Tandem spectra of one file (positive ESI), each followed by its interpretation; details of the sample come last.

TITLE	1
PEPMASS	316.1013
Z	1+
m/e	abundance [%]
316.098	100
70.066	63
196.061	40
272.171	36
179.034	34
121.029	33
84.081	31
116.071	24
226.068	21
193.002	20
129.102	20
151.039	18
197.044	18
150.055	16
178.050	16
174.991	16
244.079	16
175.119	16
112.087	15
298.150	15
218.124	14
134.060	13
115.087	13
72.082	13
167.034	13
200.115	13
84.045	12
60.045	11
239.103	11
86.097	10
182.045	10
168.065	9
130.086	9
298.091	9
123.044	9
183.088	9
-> Precursor loses H2O to 298.091, H3PO4 to 218.124. Fragments with one fitting formula: 130.086 C6H12NO2+, 129.102 C6H13N2O+, 123.044 C7H7O2+, 116.071 C5H10NO2+, 115.087 C5H11N2O+, 112.087 C5H10N3+, 86.097 C5H12N+, 84.081 C5H10N+, 84.045 C4H6NO+. Eluted at 25 s.

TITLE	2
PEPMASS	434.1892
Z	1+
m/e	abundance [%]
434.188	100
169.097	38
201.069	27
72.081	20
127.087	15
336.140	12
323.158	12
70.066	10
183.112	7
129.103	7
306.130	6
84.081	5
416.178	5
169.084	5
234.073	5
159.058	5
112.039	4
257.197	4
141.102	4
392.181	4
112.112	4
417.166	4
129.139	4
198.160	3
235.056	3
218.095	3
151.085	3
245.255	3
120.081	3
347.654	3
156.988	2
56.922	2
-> C17H32N5O4S2+; most likely C17H31N5O4S2 as [M+H]+. No structure assigned. Class: Carboxylic acids and derivatives. Estimated probability 0.83. Eluted at 25 s.
Fragment ions: m/z 70.066 C4H8N+; m/z 72.081 C4H10N+; m/z 84.081 C5H10N+; m/z 112.039 C5H6NO2+; m/z 112.112 C7H14N+; m/z 120.081 C8H10N+; m/z 127.087 C6H11N2O+; m/z 129.103 C6H13N2O+; m/z 129.139 C7H17N2+; m/z 141.102 C7H13N2O+; m/z 156.988 C5H5N2S2+; m/z 159.058 C6H11N2OS+; m/z 169.097 C8H13N2O2+; m/z 183.112 C9H15N2O2+; m/z 198.160 C10H20N3O+; m/z 201.069 C8H13N2O2S+; m/z 218.095 C8H16N3O2S+; m/z 234.073 C8H16N3OS2+; m/z 257.197 C12H25N4O2+; m/z 306.130 C12H24N3O2S2+; m/z 323.158 C12H27N4O2S2+; m/z 336.140 C13H26N3O3S2+; m/z 416.178 C17H30N5O3S2+; m/z 434.188 precursor

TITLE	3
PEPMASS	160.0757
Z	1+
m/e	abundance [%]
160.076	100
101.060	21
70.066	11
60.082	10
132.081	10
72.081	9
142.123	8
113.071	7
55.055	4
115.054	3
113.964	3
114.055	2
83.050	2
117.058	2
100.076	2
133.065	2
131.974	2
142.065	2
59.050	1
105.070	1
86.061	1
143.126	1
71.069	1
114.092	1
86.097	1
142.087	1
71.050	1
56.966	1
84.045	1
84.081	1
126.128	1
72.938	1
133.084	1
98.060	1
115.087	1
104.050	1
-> C10H10NO+; most likely C10H9NO as [M+H]+. No structure assigned. Eluted at 25 s.

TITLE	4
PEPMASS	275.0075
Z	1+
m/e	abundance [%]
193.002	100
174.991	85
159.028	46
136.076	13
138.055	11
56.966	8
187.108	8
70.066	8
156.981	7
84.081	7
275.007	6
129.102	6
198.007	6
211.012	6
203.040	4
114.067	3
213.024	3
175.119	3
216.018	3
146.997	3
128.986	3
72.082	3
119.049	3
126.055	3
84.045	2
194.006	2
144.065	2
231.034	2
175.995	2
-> Reads as metal adduct ion. This scan alone may not settle the call. Estimated probability 0.87. Eluted at 23 s.

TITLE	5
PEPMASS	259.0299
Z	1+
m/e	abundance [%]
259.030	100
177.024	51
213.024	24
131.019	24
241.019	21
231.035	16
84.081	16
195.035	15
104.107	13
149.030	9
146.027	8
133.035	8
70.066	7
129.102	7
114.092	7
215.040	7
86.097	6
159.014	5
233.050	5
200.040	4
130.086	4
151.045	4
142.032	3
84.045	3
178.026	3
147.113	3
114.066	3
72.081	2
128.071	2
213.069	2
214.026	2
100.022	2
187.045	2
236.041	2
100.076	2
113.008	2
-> Precursor loses H2O to 241.019, CO to 231.035, CO2 to 215.040, CH2O2 to 213.024. Eluted at 24 s.

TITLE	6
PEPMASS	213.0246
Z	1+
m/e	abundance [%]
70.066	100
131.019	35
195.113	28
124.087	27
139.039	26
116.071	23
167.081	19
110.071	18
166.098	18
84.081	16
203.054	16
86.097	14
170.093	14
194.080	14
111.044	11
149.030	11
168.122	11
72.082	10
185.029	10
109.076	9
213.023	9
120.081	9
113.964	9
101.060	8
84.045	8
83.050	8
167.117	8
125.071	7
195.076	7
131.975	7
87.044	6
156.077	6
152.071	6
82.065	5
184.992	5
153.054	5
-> Unknown. Eluted at 23 s.

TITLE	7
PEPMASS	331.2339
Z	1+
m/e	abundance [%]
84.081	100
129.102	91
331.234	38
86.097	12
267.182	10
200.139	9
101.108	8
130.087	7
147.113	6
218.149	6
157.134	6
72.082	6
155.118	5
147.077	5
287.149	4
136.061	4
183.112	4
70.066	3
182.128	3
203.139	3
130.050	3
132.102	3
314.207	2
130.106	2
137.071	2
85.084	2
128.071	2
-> Tentatively Lys-Ala-Leu, CC(C)CC(NC(=O)C(C)NC(=O)C(N)CCCCN)C(=O)O or a related isomer (C15H30N4O4, [M+H]+). Class: Polypeptides. Estimated probability 0.52. Eluted at 24 s.
Fragment ions: m/z 72.082 C4H10N+; m/z 84.081 C5H10N+; m/z 86.097 C5H12N+; m/z 101.108 C5H13N2+; m/z 129.102 C6H13N2O+; m/z 130.087 C6H12NO2+; m/z 147.077 C5H11N2O3+; m/z 147.113 C6H15N2O2+; m/z 155.118 C8H15N2O+; m/z 157.134 C8H17N2O+; m/z 200.139 C9H18N3O2+; m/z 267.182 C13H23N4O2+; m/z 331.234 precursor
Ranked candidates for C15H30N4O4 [M+H]+: Lys-Ala-Ile, CCC(C)C(NC(=O)C(C)NC(=O)C(N)CCCCN)C(=O)O: 30%; Lys-Ala-Leu, CC(C)CC(NC(=O)C(C)NC(=O)C(N)CCCCN)C(=O)O: 12%; Lys-Ile-Ala, CCC(C)C(NC(=O)C(N)CCCCN)C(=O)NC(C)C(=O)O: 5%; other: 53%

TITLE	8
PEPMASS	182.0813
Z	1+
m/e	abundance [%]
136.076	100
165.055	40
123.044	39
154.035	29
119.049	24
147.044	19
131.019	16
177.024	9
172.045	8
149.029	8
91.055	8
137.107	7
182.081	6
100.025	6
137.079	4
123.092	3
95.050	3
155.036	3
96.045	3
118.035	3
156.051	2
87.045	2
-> Likely Tyrosine, NC(Cc1ccc(O)cc1)C(=O)O (C9H11NO3, [M+H]+). Class: Carboxylic acids and derivatives. Estimated probability 0.81. Eluted at 23 s.
Fragment ions: m/z 91.055 C7H7+ benzyl/tropylium; m/z 119.049 C8H7O+; m/z 123.044 C7H7O2+; m/z 136.076 C8H10NO+ tyrosine immonium; m/z 147.044 C9H7O2+; m/z 165.055 C9H9O3+; m/z 182.081 precursor
Ranked candidates for C9H11NO3 [M+H]+: Tyrosine, NC(Cc1ccc(O)cc1)C(=O)O: 81%; other: 19%

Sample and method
Organism or sample type: Rattus norvegicus
Mass spectrometer: Q Exactive
Extract: methanol-water methanol-water (1:1)
Treatment: control diet
Material: feces
Time: time point 2
Method: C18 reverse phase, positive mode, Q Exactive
Latitude and longitude as deposited: 42.06 N, 87.67 W
Strain: Sprague Dawley
Title: ONR Primary - Stool and Plasma
